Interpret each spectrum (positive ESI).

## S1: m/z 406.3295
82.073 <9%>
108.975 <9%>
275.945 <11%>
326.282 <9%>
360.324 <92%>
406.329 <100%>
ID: Best ion formula, uncertain: C23H45NNaO3+. RT = 23.9 min Energy setting: 25.

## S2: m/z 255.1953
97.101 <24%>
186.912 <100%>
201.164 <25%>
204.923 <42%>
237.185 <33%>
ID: Best ion formula, uncertain: C15H27O3+. This ion alone may not settle the call. Much of the strong signal is not assigned to this ion. The spectrum may be mixed. RT = 23.8 min Energy setting: 25.

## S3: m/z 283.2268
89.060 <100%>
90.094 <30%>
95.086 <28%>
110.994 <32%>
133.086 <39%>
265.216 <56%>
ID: Best ion formula, uncertain: C17H31O3+. The spectrum may be mixed. RT = 23.9 min Energy setting: 25.
Peak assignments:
95.086 C7H11+

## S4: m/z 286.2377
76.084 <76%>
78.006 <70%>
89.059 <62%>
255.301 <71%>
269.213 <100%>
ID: The ion is C16H32NO3+. RT = 23.9 min Energy setting: 25.

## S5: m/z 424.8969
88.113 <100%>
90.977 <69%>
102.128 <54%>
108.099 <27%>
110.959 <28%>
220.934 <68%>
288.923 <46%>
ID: Likely inorganic or metal-containing ion. The spectrum may be mixed. RT = 23.8 min Energy setting: 25.

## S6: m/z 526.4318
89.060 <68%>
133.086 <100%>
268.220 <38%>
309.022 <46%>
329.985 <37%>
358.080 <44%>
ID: Best ion formula, uncertain: C27H60NO8+. This scan alone may not settle the call. RT = 23.8 min Energy setting: 25.
Peak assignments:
268.220 C20H28+•

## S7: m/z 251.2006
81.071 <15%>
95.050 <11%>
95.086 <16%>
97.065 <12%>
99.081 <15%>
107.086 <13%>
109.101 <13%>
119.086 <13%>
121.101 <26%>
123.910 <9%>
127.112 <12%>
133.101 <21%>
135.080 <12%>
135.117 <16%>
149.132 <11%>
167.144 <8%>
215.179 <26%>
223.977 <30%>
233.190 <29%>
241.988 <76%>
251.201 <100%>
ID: The ion is C16H27O2+. RT = 23.8 min Energy setting: 25.
Peak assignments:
81.071 C6H9+
95.050 C6H7O+
95.086 C7H11+
97.065 C6H9O+
99.081 C6H11O+
107.086 C8H11+
109.101 C8H13+
119.086 C9H11+
121.101 C9H13+
127.112 C8H15O+
133.101 C10H13+
135.080 C9H11O+
135.117 C10H15+
149.132 C11H17+
167.144 C11H19O+ (C5H8O lost)
251.201 precursor

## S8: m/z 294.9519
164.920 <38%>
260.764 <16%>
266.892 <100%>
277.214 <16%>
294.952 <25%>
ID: Likely inorganic or metal-containing ion. This scan alone may not settle the call. The spectrum may be mixed. RT = 23.9 min Energy setting: 25.

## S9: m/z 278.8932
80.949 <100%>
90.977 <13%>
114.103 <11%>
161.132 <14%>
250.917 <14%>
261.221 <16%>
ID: Likely inorganic or metal-containing ion. The spectrum may be mixed. RT = 23.8 min Energy setting: 25.

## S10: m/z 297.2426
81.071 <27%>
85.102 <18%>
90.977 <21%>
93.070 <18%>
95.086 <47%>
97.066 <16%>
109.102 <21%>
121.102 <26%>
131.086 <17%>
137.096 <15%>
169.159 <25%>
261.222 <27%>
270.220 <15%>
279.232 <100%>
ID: The ion is C18H33O3+. RT = 23.9 min Energy setting: 25.
Peak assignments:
81.071 C6H9+
85.102 C6H13+
93.070 C7H9+
95.086 C7H11+
97.066 C6H9O+
109.102 C8H13+
121.102 C9H13+
131.086 C10H11+
169.159 C11H21O+
261.222 C18H29O+ (2 H2O lost)

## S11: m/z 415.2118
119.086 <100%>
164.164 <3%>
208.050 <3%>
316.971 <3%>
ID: Best ion formula, uncertain: C24H31O6+. RT = 23.9 min Energy setting: 25.
Structure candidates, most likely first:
Schizandrin, COc1cc2c(c(OC)c1OC)-c1c(cc(OC)c(OC)c1OC)CC(C)(O)C(C)C2 as [M+H-H2O]+ 0.30
Dimethyldibenzylidene sorbitol, Cc1ccc(C2OC3COC(c4ccc(C)c(C)c4)OC3C(C(O)CO)O2)cc1C as [M+H]+ 0.05
something else 0.65
Peak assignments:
119.086 C9H11+

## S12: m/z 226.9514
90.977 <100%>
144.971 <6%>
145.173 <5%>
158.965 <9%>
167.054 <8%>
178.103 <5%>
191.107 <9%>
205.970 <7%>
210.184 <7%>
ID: Likely salt cluster ion: C3HO4F3Na3+. RT = 23.8 min Energy setting: 25.

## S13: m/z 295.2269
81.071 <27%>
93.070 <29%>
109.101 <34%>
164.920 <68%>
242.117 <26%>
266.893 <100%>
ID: Best ion formula, uncertain: C18H31O3+. This scan alone may not settle the call. Much of the strong signal is not assigned to this ion. The spectrum may be mixed. RT = 23.8 min Energy setting: 25.

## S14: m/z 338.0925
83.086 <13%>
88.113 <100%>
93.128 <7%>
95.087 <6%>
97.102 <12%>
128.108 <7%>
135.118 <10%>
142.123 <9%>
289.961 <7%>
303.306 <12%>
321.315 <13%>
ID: Small ions: 142.123 C8H16NO+, 135.118 C10H15+, 97.102 C7H13+, 88.113 C5H14N+, 83.086 C6H11+. The spectrum may be mixed. RT = 23.8 min Energy setting: 25.

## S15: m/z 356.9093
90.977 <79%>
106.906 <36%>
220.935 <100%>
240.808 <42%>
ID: Likely inorganic or metal-containing ion. RT = 23.9 min Energy setting: 25.

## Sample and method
Organism: Homo sapiens
Instrument: Thermo Q Exactive Orbitrap
Genotype: STBD1 knockdown (shSTBD1)
Extract: methanol-chloroform lipid extraction
Material: renal cancer cells
Method: positive ion mode
Medium: DMEM with 10% fetal bovine serum
Strain: RCC4
Project: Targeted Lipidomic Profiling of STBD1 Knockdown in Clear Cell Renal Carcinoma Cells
